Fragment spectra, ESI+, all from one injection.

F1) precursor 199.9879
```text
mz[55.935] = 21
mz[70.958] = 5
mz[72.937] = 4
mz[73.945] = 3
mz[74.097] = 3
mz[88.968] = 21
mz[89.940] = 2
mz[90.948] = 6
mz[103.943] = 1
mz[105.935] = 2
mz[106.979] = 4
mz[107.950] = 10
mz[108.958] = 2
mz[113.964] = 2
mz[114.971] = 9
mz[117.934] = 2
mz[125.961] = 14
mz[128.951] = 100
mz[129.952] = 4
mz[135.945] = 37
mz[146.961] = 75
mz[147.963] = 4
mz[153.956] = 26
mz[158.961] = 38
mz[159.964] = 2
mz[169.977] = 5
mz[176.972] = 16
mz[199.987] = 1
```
Likely inorganic or metal-containing ion. Confidence 0.80. Retention time: 247 s.

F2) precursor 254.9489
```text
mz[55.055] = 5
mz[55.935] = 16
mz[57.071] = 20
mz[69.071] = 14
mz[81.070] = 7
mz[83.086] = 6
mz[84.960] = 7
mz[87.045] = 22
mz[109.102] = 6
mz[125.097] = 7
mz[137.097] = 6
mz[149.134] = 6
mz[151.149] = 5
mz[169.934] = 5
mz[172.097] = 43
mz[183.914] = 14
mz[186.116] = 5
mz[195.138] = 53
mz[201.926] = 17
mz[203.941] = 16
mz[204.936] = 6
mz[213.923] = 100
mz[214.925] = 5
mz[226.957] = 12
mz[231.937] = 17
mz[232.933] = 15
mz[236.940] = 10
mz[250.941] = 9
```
Likely inorganic or metal-containing ion. A better scan would help confirm this. Confidence 0.78. Retention time: 249 s.

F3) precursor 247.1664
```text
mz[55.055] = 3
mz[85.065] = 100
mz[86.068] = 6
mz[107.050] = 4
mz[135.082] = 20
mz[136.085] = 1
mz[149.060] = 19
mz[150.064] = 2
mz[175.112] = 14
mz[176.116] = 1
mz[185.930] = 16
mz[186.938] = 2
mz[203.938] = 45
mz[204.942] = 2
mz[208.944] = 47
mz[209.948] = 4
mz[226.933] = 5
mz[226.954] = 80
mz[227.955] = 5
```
Ion formula C12H19N6+; adduct and structure open. A better scan would help confirm this. Some main peaks are unassigned, so the spectrum may be mixed. Retention time: 250 s.

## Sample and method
MS platform: Q Exactive
Preparation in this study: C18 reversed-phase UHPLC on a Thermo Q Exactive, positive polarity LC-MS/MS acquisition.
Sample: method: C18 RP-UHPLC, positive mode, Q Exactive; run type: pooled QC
Project: ONR HumanStudy
Accession: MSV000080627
